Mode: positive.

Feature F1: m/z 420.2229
115.0536 45 C9H7+
119.0828 76
130.0806 47
133.0848 128
135.1180 91
145.1017 73 C11H13+
154.0409 47
163.0896 45
163.1135 381
165.1358 61
168.1135 56
176.8904 61
181.1145 45
223.1361 319 C16H17N+•
243.8779 48
267.2475 68
283.0987 57
283.1543 999 C15H23O5+
284.1609 284 C15H24O5+•
285.1649 175
305.2274 47
343.1768 497
344.1785 111
345.1800 52
387.2446 61
403.2433 59
407.2751 47
418.1549 55
Assignment: Ion formula probably C19H34NO9+. tR 245 s.

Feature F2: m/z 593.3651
80.0547 166
87.0442 238 C4H7O2+
89.0601 999
103.0758 87 C5H11O2+
111.0774 74
124.0818 113
131.0695 75 C6H11O3+
133.0855 625
155.0490 87 C11H7O+
155.0998 178
158.9320 81
174.0796 74
177.1131 207
178.1155 74
188.1047 135
221.1407 329
233.0684 75
259.1294 77
265.1704 139
270.8441 96
287.1700 120
304.1775 74
309.2087 79
323.8452 75
393.2122 79 C18H33O9+
412.2256 75
503.3126 96 C33H43O4+ (H10O5 lost)
591.3306 518
Assignment: Ion formula probably C33H53O9+. A better scan would help confirm this. tR 246 s.

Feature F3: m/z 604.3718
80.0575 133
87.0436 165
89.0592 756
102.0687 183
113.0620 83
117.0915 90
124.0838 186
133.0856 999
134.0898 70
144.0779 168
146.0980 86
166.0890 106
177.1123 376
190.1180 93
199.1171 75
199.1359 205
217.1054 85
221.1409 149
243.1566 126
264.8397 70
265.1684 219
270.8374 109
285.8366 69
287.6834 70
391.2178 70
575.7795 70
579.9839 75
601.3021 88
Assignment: Small ions: 117.0915 C6H13O2+, 89.0592 C4H9O2+, 87.0436 C4H7O2+. Commonly read as 89.0592 (polyethylene glycol unit), though other structures fit. No confident formula. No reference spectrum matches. tR 247 s.

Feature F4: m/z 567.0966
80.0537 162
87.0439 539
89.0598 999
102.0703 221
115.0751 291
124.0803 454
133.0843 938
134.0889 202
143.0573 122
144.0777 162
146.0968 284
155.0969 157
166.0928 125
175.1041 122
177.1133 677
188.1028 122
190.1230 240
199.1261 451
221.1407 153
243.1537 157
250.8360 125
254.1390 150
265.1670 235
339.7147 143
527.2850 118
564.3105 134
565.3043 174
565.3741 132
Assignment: Small ions: 146.0968 C10H12N+, 89.0598 C4H9O2+, 87.0439 C4H7O2+. Commonly read as 89.0598 (polyethylene glycol unit), though other structures fit. No confident formula. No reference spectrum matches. tR 245 s.

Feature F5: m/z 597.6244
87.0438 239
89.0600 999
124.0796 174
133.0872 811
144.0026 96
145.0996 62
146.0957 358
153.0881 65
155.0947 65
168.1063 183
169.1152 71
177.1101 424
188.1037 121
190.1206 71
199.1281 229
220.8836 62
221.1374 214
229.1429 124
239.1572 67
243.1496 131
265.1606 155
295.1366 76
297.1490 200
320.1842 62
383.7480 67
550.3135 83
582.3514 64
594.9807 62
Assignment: Small ions: 146.0957 C10H12N+, 89.0600 C4H9O2+, 87.0438 C4H7O2+. Commonly read as 89.0600 (polyethylene glycol unit), though other structures fit. No confident formula. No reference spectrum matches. tR 246 s.

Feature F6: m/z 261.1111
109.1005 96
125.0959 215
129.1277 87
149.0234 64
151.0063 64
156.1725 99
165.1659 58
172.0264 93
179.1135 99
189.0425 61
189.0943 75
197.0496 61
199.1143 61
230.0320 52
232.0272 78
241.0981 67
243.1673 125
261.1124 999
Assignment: Small ions: 109.1005 C8H13+. No confident formula. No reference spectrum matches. tR 247 s.

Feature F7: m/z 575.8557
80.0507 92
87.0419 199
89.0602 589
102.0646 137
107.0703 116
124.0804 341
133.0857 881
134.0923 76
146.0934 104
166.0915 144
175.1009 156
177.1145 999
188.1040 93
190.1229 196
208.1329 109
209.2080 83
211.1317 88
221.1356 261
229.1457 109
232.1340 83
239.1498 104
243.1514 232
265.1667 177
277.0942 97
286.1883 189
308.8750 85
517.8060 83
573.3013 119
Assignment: Small ions: 107.0703 C4H11O3+, 89.0602 C4H9O2+. Commonly read as 89.0602 (polyethylene glycol unit), though other structures fit. No confident formula. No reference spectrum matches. tR 245 s.

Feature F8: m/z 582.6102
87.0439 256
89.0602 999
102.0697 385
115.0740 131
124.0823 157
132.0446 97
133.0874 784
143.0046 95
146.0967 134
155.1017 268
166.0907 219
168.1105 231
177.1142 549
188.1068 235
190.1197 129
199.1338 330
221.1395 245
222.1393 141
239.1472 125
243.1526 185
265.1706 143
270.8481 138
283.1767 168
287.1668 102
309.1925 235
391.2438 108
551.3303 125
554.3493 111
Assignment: Small ions: 146.0967 C10H12N+, 89.0602 C4H9O2+, 87.0439 C4H7O2+. Commonly read as 89.0602 (polyethylene glycol unit), though other structures fit. No confident formula. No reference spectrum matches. tR 245 s.

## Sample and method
Organism: Homo sapiens
Instrument: maXis impact HD
Extract: 90% ethanol-water
Method: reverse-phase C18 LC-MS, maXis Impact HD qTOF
Material: stool (fecal swab)
Data set: American Gut Phase 1 - Metabolomics
MassIVE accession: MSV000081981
